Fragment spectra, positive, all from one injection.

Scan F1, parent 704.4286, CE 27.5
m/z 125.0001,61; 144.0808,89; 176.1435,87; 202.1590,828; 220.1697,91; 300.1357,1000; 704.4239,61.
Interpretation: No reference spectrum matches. Candidate ion formulas, none certain: C39H63NO8P+ (90% of fragment height). The first would be C39H62NO8P as [M+H]+. Assuming C39H63NO8P+: peaks explained: 300.1357 C14H23NO4P+, 220.1697 C14H22NO+, 202.1590 C14H20N+, 176.1435 C12H18N+, 144.0808 C10H10N+, 125.0001 C2H6O4P+.

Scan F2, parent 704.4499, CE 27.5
m/z 60.0816,69 (C3H10N+); 71.0737,40; 86.0971,315 (C5H12N+); 125.0001,225 (C2H6O4P+); 184.0734,1000 (C5H15NO4P+); 704.4503,77 (C36H67NO10P+ precursor).
Interpretation: Tentatively the lipid PC 28:3;O2 (C36H66NO10P, [M+H]+).

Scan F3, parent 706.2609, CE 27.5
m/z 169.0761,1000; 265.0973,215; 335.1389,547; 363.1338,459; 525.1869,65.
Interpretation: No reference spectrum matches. Candidate ion formulas, none certain: C36H40N3O12+ (95% of fragment height).

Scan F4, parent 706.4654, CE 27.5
m/z 60.0816,70 (C3H10N+); 86.0970,350 (C5H12N+); 125.0000,235 (C2H6O4P+); 184.0733,1000 (C5H15NO4P+).
Interpretation: Ion formula C36H69NO10P+; adduct and structure open. Class: Glycerophospholipids.

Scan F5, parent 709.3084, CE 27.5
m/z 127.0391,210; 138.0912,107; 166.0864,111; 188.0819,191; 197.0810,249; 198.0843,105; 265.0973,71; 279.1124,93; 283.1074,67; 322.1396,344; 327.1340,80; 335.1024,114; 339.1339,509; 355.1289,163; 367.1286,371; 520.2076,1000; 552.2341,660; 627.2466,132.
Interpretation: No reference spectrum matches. Formula: undetermined. Small ions: 138.0912 C8H12NO+, 127.0391 C6H7O3+.

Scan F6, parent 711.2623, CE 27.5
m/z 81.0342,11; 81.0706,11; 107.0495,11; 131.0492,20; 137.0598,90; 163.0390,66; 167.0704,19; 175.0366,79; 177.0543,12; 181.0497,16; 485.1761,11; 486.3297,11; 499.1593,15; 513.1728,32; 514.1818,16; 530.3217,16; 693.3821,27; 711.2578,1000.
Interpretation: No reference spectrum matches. Formula: undetermined. Small ions: 107.0495 C7H7O+.

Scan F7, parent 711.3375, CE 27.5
m/z 67.0186,89 (C4H3O+); 67.0550,103 (C5H7+); 69.0343,60 (C4H5O+); 79.0549,78 (C6H7+); 81.0341,92 (C5H5O+); 81.0705,114 (C6H9+); 91.0548,75 (C7H7+); 93.0704,89 (C7H9+); 95.0860,72 (C7H11+); 105.0702,53 (C8H9+); 107.0857,57 (C8H11+); 135.0438,48 (C8H7O2+); 153.0183,987 (C7H5O4+); 163.0390,299 (C9H7O3+); 171.0289,457 (C7H7O5+); 179.0338,49 (C9H7O4+); 195.0289,133 (C9H7O5+); 289.0706,1000 (C15H13O6+).
Interpretation: Ion formula probably C39H51O12+.

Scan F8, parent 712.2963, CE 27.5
m/z 91.0548,70 (C7H7+); 107.0495,86 (C7H7O+); 135.0442,83 (C8H7O2+); 137.0598,1000 (C8H9O2+); 149.0598,94 (C9H9O2+); 161.0598,80 (C10H9O2+); 163.0391,146 (C9H7O3+); 165.0698,123 (C13H9+); 173.1327,101 (C13H17+); 183.0806,91 (C13H11O+); 211.0751,100 (C14H11O2+); 221.0597,71 (C15H9O2+); 265.0861,73 (C17H13O3+); 271.0964,690 (C16H15O4+); 285.1120,116 (C17H17O4+); 297.1123,186 (C18H17O4+); 309.1126,87 (C19H17O4+); 327.1225,188 (C19H19O5+).
Interpretation: C37H46NO13+; most likely C37H42O13 as [M+NH4]+. No structure assigned.

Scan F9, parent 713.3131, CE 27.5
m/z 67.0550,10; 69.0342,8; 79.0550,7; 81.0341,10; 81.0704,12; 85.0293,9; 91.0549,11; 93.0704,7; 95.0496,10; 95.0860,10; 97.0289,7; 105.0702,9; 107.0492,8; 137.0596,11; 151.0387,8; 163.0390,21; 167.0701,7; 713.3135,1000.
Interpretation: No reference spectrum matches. Formula: undetermined. Small ions: 107.0492 C7H7O+, 105.0702 C8H9+, 97.0289 C5H5O2+, 95.0860 C7H11+, 95.0496 C6H7O+, 93.0704 C7H9+, 91.0549 C7H7+, 81.0704 C6H9+, 81.0341 C5H5O+. Often a marker: 91.0549 (benzyl or tropylium); isomers are possible.

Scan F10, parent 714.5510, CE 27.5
m/z 67.0550,88 (C5H7+); 69.0706,62 (C5H9+); 79.0550,79 (C6H7+); 81.0706,78 (C6H9+); 91.0548,62 (C7H7+); 93.0704,79 (C7H9+); 94.0657,124 (C6H8N+); 95.0734,54; 95.0860,64 (C7H11+); 96.0814,55 (C6H10N+); 105.0703,52 (C8H9+); 119.0860,62 (C9H11+); 121.1015,56 (C9H13+); 250.2526,89 (C17H32N+); 262.2529,1000 (C18H32N+); 280.2624,74; 516.4777,252 (C34H62NO2+ (loss of C6H14O7)); 534.4879,174 (C34H64NO3+ (loss of C6H12O6)).
Interpretation: Tentatively the lipid HexCer 34:2;O3 (C40H75NO9, [M+H]+).

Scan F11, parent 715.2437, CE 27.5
m/z 69.0342,61 (C4H5O+); 95.0497,361 (C6H7O+); 97.0289,97 (C5H5O2+); 107.0495,281 (C7H7O+); 109.0288,198 (C6H5O2+); 111.0808,91 (C7H11O+); 121.0650,71 (C8H9O+); 123.0444,85 (C7H7O2+); 125.0236,200 (C6H5O3+); 127.0391,623 (C6H7O3+); 149.0596,115 (C9H9O2+); 151.0390,607 (C8H7O3+); 177.0545,182 (C10H9O3+); 179.0703,133 (C10H11O3+); 195.0652,299 (C10H11O4+); 197.0808,1000 (C10H13O4+); 359.1329,67; 391.2842,70 (C24H39O4+).
Interpretation: C32H43O18+; most likely C32H42O18 as [M+H]+. No structure assigned.
Structure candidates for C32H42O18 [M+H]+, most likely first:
0.11 COc1cc(C=CC(=O)OC2CC3C(C(=O)O)=COC(OC4OC(CO)C(O)C(O)C4O)C3C2C)ccc1OC1OC(CO)C(O)C(O)C1O
0.03 C=CC1C(OC2OC(CO)C(O)C(O)C2O)OC=C(C(=O)O)C1CC1OCC2OC(OC3OC=C4C(=O)OCCC4C3C=C)C(O)C(O)C2O1 (in silico)
0.86 none of these

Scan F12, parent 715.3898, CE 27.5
m/z 69.0343,118 (C4H5O+); 81.0705,72 (C6H9+); 85.0290,660 (C4H5O2+); 95.0860,116 (C7H11+); 97.0289,153 (C5H5O2+); 117.0337,168 (C8H5O+); 127.0390,171 (C6H7O3+); 137.0596,129 (C8H9O2+); 145.0284,460 (C9H5O2+); 145.0493,256 (C6H9O4+); 149.0596,89 (C9H9O2+); 163.0392,94 (C9H7O3+); 163.0601,106 (C6H11O5+); 177.0546,1000 (C10H9O3+); 337.2516,91; 355.2629,140 (C24H35O2+); 373.2733,305 (C24H37O3+); 519.2220,84.
Interpretation: Ion formula probably C36H59O14+.

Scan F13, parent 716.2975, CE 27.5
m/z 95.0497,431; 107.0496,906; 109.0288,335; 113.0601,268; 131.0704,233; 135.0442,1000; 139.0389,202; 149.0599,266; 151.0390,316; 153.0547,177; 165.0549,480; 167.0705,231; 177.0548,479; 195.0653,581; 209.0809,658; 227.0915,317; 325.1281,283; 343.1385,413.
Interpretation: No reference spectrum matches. Formula: undetermined. Small ions: 153.0547 C8H9O3+, 151.0390 C8H7O3+, 139.0389 C7H7O3+, 131.0704 C6H11O3+, 113.0601 C6H9O2+, 109.0288 C6H5O2+, 107.0496 C7H7O+, 95.0497 C6H7O+.

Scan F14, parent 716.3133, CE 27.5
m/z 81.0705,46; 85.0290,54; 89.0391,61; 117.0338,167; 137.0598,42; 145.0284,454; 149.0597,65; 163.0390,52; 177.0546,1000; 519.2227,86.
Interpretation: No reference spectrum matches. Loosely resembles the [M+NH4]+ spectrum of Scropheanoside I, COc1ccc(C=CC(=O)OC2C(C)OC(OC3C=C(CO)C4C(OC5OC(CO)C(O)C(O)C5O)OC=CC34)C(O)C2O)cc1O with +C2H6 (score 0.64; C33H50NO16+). Candidate ion formulas, none certain: C33H50NO16+ (94% of fragment height). The first would be C33H46O16 as [M+NH4]+. Assuming C33H50NO16+: assigned ions: 519.2227 C27H35O10+, 177.0546 C10H9O3+, 163.0390 C9H7O3+, 149.0597 C9H9O2+, 145.0284 C9H5O2+, 137.0598 C8H9O2+, 117.0338 C8H5O+, 89.0391 C7H5+, 85.0290 C4H5O2+, 81.0705 C6H9+.

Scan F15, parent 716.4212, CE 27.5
m/z 85.0290,105 (C4H5O2+); 95.0859,77 (C7H11+); 105.0702,91 (C8H9+); 107.0859,72 (C8H11+); 119.0857,128 (C9H11+); 121.1013,72 (C9H13+); 123.0806,75 (C8H11O+); 133.1012,174 (C10H13+); 147.1168,132 (C11H15+); 161.0960,86 (C11H13O+); 177.0547,97 (C10H9O3+); 189.1636,156 (C14H21+); 199.1480,88 (C15H19+); 217.1586,653 (C15H21O+); 235.1692,259 (C15H23O2+); 339.2682,80 (C24H35O+); 357.2784,1000 (C24H37O2+); 375.2890,491 (C24H39O3+).
Interpretation: Ion formula probably C36H62NO13+.

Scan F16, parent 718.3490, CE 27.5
m/z 55.0550,88 (C4H7+); 69.0342,86 (C4H5O+); 83.0497,76 (C5H7O+); 83.0861,83 (C6H11+); 85.0290,98 (C4H5O2+); 95.0496,121 (C6H7O+); 97.0288,99 (C5H5O2+); 107.0859,104 (C8H11+); 115.0393,88 (C5H7O3+); 121.1014,262 (C9H13+); 133.0497,77 (C5H9O4+); 133.1012,88 (C10H13+); 151.1117,103 (C10H15O+); 167.1431,127 (C11H19O+); 173.1325,107 (C13H17+); 191.1429,137 (C13H19O+); 209.1535,1000 (C13H21O2+); 227.1640,192 (C13H23O3+).
Interpretation: C30H56NO18+; most likely C30H52O18 as [M+NH4]+. No structure assigned.

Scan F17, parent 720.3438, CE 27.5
m/z 67.0550,136 (C5H7+); 79.0549,85 (C6H7+); 81.0705,722 (C6H9+); 93.0704,81 (C7H9+); 95.0860,140 (C7H11+); 97.1016,89 (C7H13+); 105.0703,414 (C8H9+); 115.0546,80 (C9H7+); 123.1170,543 (C9H15+); 127.0391,99 (C6H7O3+); 133.0649,418 (C9H9O+); 151.1117,101 (C10H15O+); 161.0597,900 (C10H9O2+); 169.1223,322 (C10H17O2+); 187.1329,195 (C10H19O3+); 193.0859,1000 (C11H13O3+); 295.1538,141 (C16H23O5+); 331.1750,356 (C16H27O7+).
Interpretation: Ion formula probably C33H54NO16+.

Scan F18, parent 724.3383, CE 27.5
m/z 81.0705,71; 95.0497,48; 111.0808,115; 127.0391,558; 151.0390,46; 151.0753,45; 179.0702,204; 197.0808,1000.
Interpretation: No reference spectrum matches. Candidate ion formulas, none certain: C32H54NO17+ (89% of fragment height); C45H46N3O6+ (89% of fragment height). The first would be C32H50O17 as [M+NH4]+. Assuming C32H54NO17+: fragments: 197.0808 C10H13O4+, 179.0702 C10H11O3+, 151.0753 C9H11O2+, 151.0390 C8H7O3+, 127.0391 C6H7O3+, 111.0808 C7H11O+, 95.0497 C6H7O+, 81.0705 C6H9+.

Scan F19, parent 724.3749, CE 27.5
m/z 55.0551,115 (C4H7+); 67.0550,132 (C5H7+); 69.0707,136 (C5H9+); 79.0549,125 (C6H7+); 81.0706,141 (C6H9+); 91.0548,93 (C7H7+); 93.0704,102 (C7H9+); 97.0290,87 (C5H5O2+); 97.1017,98 (C7H13+); 105.0703,78 (C8H9+); 107.0858,65 (C8H11+); 119.0857,72 (C9H11+); 125.0963,70 (C8H13O+); 223.1328,137 (C13H19O3+); 273.1849,66 (C18H25O2+); 285.1695,98 (C15H25O5+); 291.1953,580 (C18H27O3+); 365.2322,1000 (C21H33O5+).
Interpretation: C33H58NO16+; most likely C33H54O16 as [M+NH4]+. No structure assigned.

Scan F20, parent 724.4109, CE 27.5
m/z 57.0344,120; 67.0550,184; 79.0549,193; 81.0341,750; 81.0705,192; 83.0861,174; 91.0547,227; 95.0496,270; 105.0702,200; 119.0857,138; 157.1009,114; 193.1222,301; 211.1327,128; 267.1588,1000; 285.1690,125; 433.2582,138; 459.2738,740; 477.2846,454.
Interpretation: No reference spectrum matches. Formula: undetermined. Small ions: 119.0857 C9H11+, 105.0702 C8H9+, 95.0496 C6H7O+, 91.0547 C7H7+, 83.0861 C6H11+, 81.0705 C6H9+, 81.0341 C5H5O+, 79.0549 C6H7+. Often a marker: 91.0547 (benzyl or tropylium); isomers are possible.

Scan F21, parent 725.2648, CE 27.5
m/z 69.0343,159 (C4H5O+); 81.0341,297 (C5H5O+); 95.0496,687 (C6H7O+); 107.0495,339 (C7H7O+); 109.0287,1000 (C6H5O2+); 121.0286,510 (C7H5O2+); 123.0442,209 (C7H7O2+); 127.0391,446 (C6H7O3+); 145.0496,173 (C6H9O4+); 145.0648,180 (C10H9O+); 151.0390,597 (C8H7O3+); 167.0341,195 (C8H7O4+); 185.0445,191 (C8H9O5+); 191.0701,192 (C11H11O3+); 255.0858,345 (C12H15O6+); 311.0757,303; 363.1072,406 (C18H19O8+); 381.1177,750 (C18H21O9+).
Interpretation: Ion formula probably C34H45O17+.
Structure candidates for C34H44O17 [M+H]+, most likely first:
0.14 C=CCc1ccc(OC2OC(COC(=O)CC3CC4C(=COC(OC5OC(CO)C(O)C(O)C5O)C4C=C)C(=O)O3)C(O)C(O)C2O)c(OC)c1
0.86 none of these

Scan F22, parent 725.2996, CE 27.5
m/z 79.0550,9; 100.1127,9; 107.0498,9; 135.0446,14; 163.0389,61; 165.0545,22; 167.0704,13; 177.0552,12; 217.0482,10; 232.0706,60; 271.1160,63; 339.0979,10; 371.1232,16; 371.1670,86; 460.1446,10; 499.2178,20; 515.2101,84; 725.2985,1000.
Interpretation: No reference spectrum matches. Formula: undetermined. Small ions: 107.0498 C7H7O+, 100.1127 C6H14N+.

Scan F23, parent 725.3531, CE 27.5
m/z 67.0187,83 (C4H3O+); 67.0550,75 (C5H7+); 69.0343,43 (C4H5O+); 79.0549,56 (C6H7+); 81.0342,64 (C5H5O+); 81.0706,75 (C6H9+); 91.0548,52 (C7H7+); 93.0704,68 (C7H9+); 95.0861,53 (C7H11+); 151.0754,47 (C9H11O2+); 153.0182,975 (C7H5O4+); 163.0391,49 (C9H7O3+); 171.0289,439 (C7H7O5+); 177.0547,325 (C10H9O3+); 179.0340,104 (C9H7O4+); 195.0289,118 (C9H7O5+); 303.0863,1000 (C16H15O6+).
Interpretation: Ion formula probably C40H53O12+.

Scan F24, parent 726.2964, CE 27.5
m/z 81.0342,477 (C5H5O+); 95.0497,711 (C6H7O+); 97.0289,517 (C5H5O2+); 107.0495,403 (C7H7O+); 109.0287,1000 (C6H5O2+); 117.0701,673 (C9H9+); 121.0286,968 (C7H5O2+); 127.0391,642 (C6H7O3+); 139.0389,691 (C7H7O3+); 145.0648,906 (C10H9O+); 149.0234,418 (C8H5O3+); 163.0754,446 (C10H11O2+); 173.0598,923 (C11H9O2+); 191.0702,889 (C11H11O3+); 219.0651,709 (C12H11O4+); 237.0756,876 (C12H13O5+); 363.1071,458 (C18H19O8+); 381.1177,570 (C18H21O9+).
Interpretation: Ion formula probably C34H48NO16+.

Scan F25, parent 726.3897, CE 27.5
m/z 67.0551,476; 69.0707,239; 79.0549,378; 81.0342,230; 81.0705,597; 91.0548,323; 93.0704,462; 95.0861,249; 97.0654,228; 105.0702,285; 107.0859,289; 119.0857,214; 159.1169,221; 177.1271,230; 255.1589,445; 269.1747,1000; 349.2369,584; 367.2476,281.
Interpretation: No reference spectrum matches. Formula: undetermined. Small ions: 159.1169 C12H15+, 119.0857 C9H11+, 107.0859 C8H11+, 105.0702 C8H9+, 97.0654 C6H9O+, 95.0861 C7H11+, 93.0704 C7H9+, 91.0548 C7H7+, 81.0705 C6H9+. Often a marker: 91.0548 (benzyl or tropylium); isomers are possible.
